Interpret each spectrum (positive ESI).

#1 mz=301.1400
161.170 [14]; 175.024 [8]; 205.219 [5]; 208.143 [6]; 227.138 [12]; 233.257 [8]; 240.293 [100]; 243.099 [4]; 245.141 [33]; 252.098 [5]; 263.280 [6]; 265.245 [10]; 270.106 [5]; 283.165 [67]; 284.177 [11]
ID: Ion formula probably C16H22NaO4+. This scan alone may not settle the call. Elutes at 27.7 min.

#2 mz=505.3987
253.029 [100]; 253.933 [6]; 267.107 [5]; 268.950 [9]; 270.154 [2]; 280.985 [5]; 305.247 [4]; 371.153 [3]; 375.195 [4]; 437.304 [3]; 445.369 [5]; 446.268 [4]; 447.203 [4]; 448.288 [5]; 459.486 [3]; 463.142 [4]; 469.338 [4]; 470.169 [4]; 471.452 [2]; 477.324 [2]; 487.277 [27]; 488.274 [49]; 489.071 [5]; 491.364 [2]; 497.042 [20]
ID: Ion formula probably C30H53N2O4+. This scan alone may not settle the call. Elutes at 27.3 min.

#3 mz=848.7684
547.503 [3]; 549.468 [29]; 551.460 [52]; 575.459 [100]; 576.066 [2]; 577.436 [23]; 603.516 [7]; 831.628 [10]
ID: Ion formula probably C53H102NO6+. Much of the strong signal is not assigned to this ion. Elutes at 27.7 min.

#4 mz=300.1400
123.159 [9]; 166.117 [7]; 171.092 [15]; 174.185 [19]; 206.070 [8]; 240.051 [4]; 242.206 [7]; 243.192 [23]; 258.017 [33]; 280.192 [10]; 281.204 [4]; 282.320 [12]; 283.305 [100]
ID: No annotation. Elutes at 27.5 min.

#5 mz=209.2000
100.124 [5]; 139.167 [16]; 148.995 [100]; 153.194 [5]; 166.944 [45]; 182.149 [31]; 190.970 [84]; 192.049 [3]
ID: Ion formula probably C13H25N2+. This scan alone may not settle the call. Much of the strong signal is not assigned to this ion. Elutes at 27.0 min.

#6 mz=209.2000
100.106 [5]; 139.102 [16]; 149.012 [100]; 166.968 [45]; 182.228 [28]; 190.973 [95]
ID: Ion formula probably C13H25N2+. This scan alone may not settle the call. Much of the strong signal is not assigned to this ion. Elutes at 27.6 min.

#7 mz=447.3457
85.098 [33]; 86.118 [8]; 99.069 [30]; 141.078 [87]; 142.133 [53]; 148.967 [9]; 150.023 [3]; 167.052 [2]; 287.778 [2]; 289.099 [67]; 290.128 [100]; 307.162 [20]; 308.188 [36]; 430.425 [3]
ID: Ion formula probably C28H47O4+. This scan alone may not settle the call. Much of the strong signal is not assigned to this ion. Elutes at 27.2 min.

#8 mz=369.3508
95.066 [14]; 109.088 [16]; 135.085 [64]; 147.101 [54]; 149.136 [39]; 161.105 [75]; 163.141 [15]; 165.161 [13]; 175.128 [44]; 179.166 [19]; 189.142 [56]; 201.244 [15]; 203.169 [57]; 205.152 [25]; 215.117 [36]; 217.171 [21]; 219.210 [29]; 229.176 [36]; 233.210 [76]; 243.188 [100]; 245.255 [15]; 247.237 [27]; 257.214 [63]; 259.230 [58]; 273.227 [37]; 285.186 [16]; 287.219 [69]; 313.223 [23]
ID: Ion formula C27H45+; adduct and structure open. This scan alone may not settle the call. Much of the strong signal is not assigned to this ion. Elutes at 27.6 min.

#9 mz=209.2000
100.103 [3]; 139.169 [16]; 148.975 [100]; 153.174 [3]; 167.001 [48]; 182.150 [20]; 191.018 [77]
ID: Ion formula probably C13H25N2+. This scan alone may not settle the call. Much of the strong signal is not assigned to this ion. Elutes at 27.3 min.

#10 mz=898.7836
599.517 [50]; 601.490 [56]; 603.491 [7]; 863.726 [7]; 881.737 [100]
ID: Ion formula probably C57H104NO6+. This scan alone may not settle the call. Much of the strong signal is not assigned to this ion. Elutes at 27.2 min.

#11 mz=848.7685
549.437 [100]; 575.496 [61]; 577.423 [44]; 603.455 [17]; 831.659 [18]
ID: Ion formula probably C53H102NO6+. Elutes at 27.6 min.

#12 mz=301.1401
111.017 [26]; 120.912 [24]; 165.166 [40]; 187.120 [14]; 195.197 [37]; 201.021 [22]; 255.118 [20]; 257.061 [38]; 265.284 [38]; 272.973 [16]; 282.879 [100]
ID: Ion formula probably C16H22NaO4+. This scan alone may not settle the call. Elutes at 27.2 min.

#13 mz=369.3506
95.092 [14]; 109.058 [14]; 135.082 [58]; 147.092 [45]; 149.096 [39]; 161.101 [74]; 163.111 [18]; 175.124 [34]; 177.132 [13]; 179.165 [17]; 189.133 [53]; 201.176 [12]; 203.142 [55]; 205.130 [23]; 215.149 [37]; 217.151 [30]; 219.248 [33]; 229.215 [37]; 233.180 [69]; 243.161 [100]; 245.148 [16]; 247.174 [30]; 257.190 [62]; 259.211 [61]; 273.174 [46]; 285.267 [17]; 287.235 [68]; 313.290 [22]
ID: Ion formula C27H45+; adduct and structure open. This scan alone may not settle the call. Much of the strong signal is not assigned to this ion. Elutes at 27.3 min.

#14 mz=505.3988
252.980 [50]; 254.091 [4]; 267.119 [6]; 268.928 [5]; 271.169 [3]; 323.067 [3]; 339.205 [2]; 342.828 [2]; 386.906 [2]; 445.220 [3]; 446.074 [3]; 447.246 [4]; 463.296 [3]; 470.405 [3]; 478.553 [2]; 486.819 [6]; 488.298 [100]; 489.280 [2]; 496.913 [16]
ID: Ion formula probably C30H53N2O4+. This scan alone may not settle the call. Much of the strong signal is not assigned to this ion. Elutes at 27.1 min.

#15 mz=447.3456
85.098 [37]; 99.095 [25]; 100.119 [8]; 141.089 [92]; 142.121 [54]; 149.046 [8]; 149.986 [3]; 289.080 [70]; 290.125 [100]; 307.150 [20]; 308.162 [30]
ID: Ion formula probably C28H47O4+. This scan alone may not settle the call. Much of the strong signal is not assigned to this ion. Elutes at 27.7 min.

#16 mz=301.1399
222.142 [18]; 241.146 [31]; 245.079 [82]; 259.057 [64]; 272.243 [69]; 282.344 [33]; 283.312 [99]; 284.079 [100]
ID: Ion formula probably C16H22NaO4+. This scan alone may not settle the call. Elutes at 27.3 min.

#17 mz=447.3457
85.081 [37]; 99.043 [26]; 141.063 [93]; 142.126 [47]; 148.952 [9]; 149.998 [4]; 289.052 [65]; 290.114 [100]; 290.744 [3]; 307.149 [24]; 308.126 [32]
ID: Ion formula probably C28H47O4+. This scan alone may not settle the call. Much of the strong signal is not assigned to this ion. Elutes at 27.1 min.

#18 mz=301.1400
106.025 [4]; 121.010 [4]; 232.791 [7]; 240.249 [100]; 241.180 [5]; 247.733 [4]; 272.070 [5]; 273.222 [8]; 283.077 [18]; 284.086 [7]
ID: Ion formula probably C16H22NaO4+. This scan alone may not settle the call. Elutes at 27.5 min.

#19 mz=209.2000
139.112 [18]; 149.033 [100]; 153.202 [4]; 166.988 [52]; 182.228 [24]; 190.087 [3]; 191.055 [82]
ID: Ion formula probably C13H25N2+. This scan alone may not settle the call. Much of the strong signal is not assigned to this ion. Elutes at 27.1 min.

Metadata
Mass spectrometer: LTQ Velos ETD
This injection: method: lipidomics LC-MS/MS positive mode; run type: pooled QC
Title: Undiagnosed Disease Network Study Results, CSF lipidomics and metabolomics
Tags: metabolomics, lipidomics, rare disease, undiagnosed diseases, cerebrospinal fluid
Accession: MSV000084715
